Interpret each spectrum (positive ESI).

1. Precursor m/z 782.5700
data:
  146.982: 1.000  # C2H5NaO4P+
  184.073: 0.619
  86.096: 0.464  # C5H12N+
  95.085: 0.152  # C7H11+
  599.500: 0.151
  81.070: 0.103  # C6H9+
  83.086: 0.088  # C6H11+
  227.128: 0.084  # C12H19O4+
  125.096: 0.080  # C8H13O+
  109.101: 0.080  # C8H13+
  67.055: 0.076  # C5H7+
  57.070: 0.076  # C4H9+
  97.101: 0.070  # C7H13+
  71.086: 0.066  # C5H11+
  600.506: 0.063
  69.070: 0.063  # C5H9+
  121.103: 0.057  # C9H13+
  723.510: 0.054
  577.529: 0.054
  135.118: 0.051
  107.086: 0.048  # C8H11+
  782.577: 0.045
  93.071: 0.044  # C7H9+
  55.055: 0.043  # C4H7+
  189.114: 0.036
  163.113: 0.035
  79.055: 0.034
  85.102: 0.034
  99.045: 0.033
  147.986: 0.033
  123.082: 0.032
Result: Likely formula C42H82NO8P ([M+Na]+, ion C42H82NNaO8P+). Likely class: Glycerophospholipids. Retention time: 5.4 min.

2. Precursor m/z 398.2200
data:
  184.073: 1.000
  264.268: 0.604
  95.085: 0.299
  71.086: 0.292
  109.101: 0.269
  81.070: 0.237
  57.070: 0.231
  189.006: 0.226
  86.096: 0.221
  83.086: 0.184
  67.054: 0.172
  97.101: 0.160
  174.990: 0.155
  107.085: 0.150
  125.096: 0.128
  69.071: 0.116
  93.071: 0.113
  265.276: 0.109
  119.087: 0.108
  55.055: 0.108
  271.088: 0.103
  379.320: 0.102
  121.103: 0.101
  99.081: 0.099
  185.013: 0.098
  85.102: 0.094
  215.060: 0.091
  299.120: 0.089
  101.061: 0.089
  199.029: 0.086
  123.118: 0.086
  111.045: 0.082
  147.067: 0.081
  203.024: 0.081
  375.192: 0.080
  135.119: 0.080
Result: Fragments with one fitting formula: 123.118 C9H15+, 111.045 C6H7O2+, 109.101 C8H13+, 107.085 C8H11+, 101.061 C5H9O2+, 97.101 C7H13+, 95.085 C7H11+, 93.071 C7H9+, 86.096 C5H12N+, 85.102 C6H13+, 83.086 C6H11+, 81.070 C6H9+, 71.086 C5H11+, 69.071 C5H9+, 67.054 C5H7+, 57.070 C4H9+, 55.055 C4H7+. Retention time: 5.4 min.

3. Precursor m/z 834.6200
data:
  89.060: 1.000  # C4H9O2+
  133.086: 0.556  # C6H13O3+
  71.086: 0.386  # C5H11+
  57.070: 0.358  # C4H9+
  85.101: 0.246  # C6H13+
  87.044: 0.178  # C4H7O2+
  177.112: 0.173  # C8H17O4+
  117.091: 0.131  # C6H13O2+
  447.348: 0.098  # C28H47O4+
  184.073: 0.096
  73.065: 0.075  # C4H9O+
  69.070: 0.067  # C5H9+
  97.101: 0.056  # C7H13+
  83.086: 0.055  # C6H11+
  95.085: 0.049  # C7H11+
  125.096: 0.049  # C8H13O+
  99.118: 0.041  # C7H15+
  81.071: 0.041  # C6H9+
  90.064: 0.038
  227.131: 0.036
  189.115: 0.035
  131.072: 0.034
  67.055: 0.034
  107.071: 0.034
  448.362: 0.034
  113.133: 0.033
  111.118: 0.031
  134.091: 0.030
Result: Likely formula C41H84O15 ([M+NH4]+, ion C41H88NO15+). Likely class: Organooxygen compounds. Retention time: 5.4 min.
Chance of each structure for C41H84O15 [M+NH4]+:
28% CCCCCCCCCCCCCOCCOCCOCCOCCOCCOCCOCCOCCOCCOCCOCCOCCOCCOCCO
6% CC(C)CCCCCCCCCCOCCOCCOCCOCCOCCOCCOCCOCCOCCOCCOCCOCCOCCOCCO
66% other

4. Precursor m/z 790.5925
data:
  89.060: 1.000  # C4H9O2+
  133.086: 0.616  # C6H13O3+
  71.086: 0.405  # C5H11+
  57.070: 0.399  # C4H9+
  85.101: 0.271  # C6H13+
  177.112: 0.184  # C8H17O4+
  87.044: 0.166  # C4H7O2+
  184.073: 0.156
  117.091: 0.119  # C6H13O2+
  447.346: 0.086
  73.065: 0.086  # C4H9O+
  69.070: 0.061  # C5H9+
  97.101: 0.050  # C7H13+
  99.117: 0.048  # C7H15+
  185.077: 0.047
  83.085: 0.045  # C6H11+
  131.070: 0.044  # C6H11O3+
  111.117: 0.041  # C8H15+
  227.128: 0.039
  221.137: 0.038
  186.078: 0.036
  134.089: 0.035
  125.096: 0.034
  90.063: 0.033
  448.351: 0.031
Result: Likely formula C39H80O14 ([M+NH4]+, ion C39H84NO14+). Likely class: Organooxygen compounds. Retention time: 5.4 min.
Chance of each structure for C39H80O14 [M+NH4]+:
26% CCCCCCCCCCCCCOCCOCCOCCOCCOCCOCCOCCOCCOCCOCCOCCOCCOCCO
5% CC(C)CCCCCCCCCCOCCOCCOCCOCCOCCOCCOCCOCCOCCOCCOCCOCCOCCO
69% other

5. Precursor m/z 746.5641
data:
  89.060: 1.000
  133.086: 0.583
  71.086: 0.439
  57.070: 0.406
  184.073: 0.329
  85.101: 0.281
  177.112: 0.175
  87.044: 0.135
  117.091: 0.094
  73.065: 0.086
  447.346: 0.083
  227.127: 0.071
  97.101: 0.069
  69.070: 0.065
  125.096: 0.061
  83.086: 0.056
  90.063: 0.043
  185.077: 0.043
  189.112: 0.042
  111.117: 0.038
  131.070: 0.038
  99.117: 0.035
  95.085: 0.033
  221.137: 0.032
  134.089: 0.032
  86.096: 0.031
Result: Fragments with one fitting formula: 97.101 C7H13+, 89.060 C4H9O2+, 87.044 C4H7O2+, 85.101 C6H13+, 83.086 C6H11+, 71.086 C5H11+, 69.070 C5H9+, 57.070 C4H9+. Often a marker: 89.060 (polyethylene glycol unit); isomers are possible. Retention time: 5.4 min.

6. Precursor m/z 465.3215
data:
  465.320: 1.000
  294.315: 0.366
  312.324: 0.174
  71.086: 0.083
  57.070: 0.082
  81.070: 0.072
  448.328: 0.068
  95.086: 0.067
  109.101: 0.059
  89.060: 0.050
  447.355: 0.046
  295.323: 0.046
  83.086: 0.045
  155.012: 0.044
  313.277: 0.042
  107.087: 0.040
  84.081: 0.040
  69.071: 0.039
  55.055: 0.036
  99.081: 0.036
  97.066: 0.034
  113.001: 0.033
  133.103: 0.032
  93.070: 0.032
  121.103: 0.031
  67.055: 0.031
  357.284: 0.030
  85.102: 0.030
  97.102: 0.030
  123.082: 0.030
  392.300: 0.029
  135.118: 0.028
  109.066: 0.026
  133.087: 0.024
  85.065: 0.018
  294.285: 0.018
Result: Fragments with one fitting formula: 135.118 C10H15+, 123.082 C8H11O+, 121.103 C9H13+, 109.101 C8H13+, 109.066 C7H9O+, 107.087 C8H11+, 97.102 C7H13+, 97.066 C6H9O+, 95.086 C7H11+, 93.070 C7H9+, 89.060 C4H9O2+, 85.102 C6H13+, 84.081 C5H10N+, 83.086 C6H11+, 81.070 C6H9+, 71.086 C5H11+, 69.071 C5H9+, 67.055 C5H7+, 57.070 C4H9+, 55.055 C4H7+. Retention time: 5.4 min.

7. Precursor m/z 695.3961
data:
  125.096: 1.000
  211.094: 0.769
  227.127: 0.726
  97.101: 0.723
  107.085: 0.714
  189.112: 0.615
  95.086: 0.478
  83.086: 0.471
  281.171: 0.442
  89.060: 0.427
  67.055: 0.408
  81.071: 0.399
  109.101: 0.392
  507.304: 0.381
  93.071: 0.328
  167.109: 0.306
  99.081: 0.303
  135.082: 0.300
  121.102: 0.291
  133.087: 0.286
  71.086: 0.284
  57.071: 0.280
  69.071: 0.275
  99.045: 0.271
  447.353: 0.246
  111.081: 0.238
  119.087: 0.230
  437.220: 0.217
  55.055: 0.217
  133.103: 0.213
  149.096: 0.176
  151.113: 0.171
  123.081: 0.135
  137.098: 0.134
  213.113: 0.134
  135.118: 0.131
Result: Fragments with one fitting formula: 151.113 C10H15O+, 123.081 C8H11O+, 121.102 C9H13+, 111.081 C7H11O+, 109.101 C8H13+, 107.085 C8H11+, 97.101 C7H13+, 95.086 C7H11+, 93.071 C7H9+, 89.060 C4H9O2+, 83.086 C6H11+, 81.071 C6H9+, 71.086 C5H11+, 69.071 C5H9+, 67.055 C5H7+, 57.071 C4H9+, 55.055 C4H7+. Often a marker: 89.060 (polyethylene glycol unit); isomers are possible. Retention time: 5.4 min.

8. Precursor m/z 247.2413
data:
  124.087: 1.000
  247.241: 0.743  # C18H31+ (precursor)
  135.117: 0.367  # C10H15+
  121.101: 0.355  # C9H13+
  149.132: 0.298  # C11H17+
  95.085: 0.296  # C7H11+
  81.070: 0.276  # C6H9+
  107.085: 0.262  # C8H11+
  133.065: 0.245
  109.101: 0.198  # C8H13+
  93.070: 0.183  # C7H9+
  163.148: 0.162  # C12H19+
  67.054: 0.128  # C5H7+
  177.164: 0.115  # C13H21+
  79.054: 0.110  # C6H7+
  69.070: 0.093  # C5H9+
  123.117: 0.084  # C9H15+
  83.086: 0.076  # C6H11+
  125.090: 0.074
  191.182: 0.073
  136.120: 0.067
  57.071: 0.063  # C4H9+
  137.134: 0.062
  55.055: 0.054  # C4H7+
  97.102: 0.052  # C7H13+
  122.106: 0.044
  148.089: 0.044
  205.199: 0.042
  151.077: 0.040
  96.090: 0.040
  151.150: 0.039
  150.137: 0.036
  98.985: 0.033
Result: The ion is C18H31+. Retention time: 5.4 min.
Chance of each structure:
16% octadeca-7,9,12-trien-6-ol, CCCCCC=CCC=CC=CC(O)CCCCC as [M+H-H2O]+
8% octadeca-9,12,15-trien-8-ol, CCC=CCC=CCC=CC(O)CCCCCCC as [M+H-H2O]+
6% octadeca-3,6,9,12-tetraene, CCC=CCC=CCC=CCC=CCCCCC as [M+H]+
70% other

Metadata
Species: Homo sapiens
Acquired on: Q Exactive
Preparation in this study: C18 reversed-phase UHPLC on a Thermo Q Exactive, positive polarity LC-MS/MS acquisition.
Material: feces
Method: C18 RP-UHPLC, positive mode, Q Exactive
Project: ONR HumanStudy
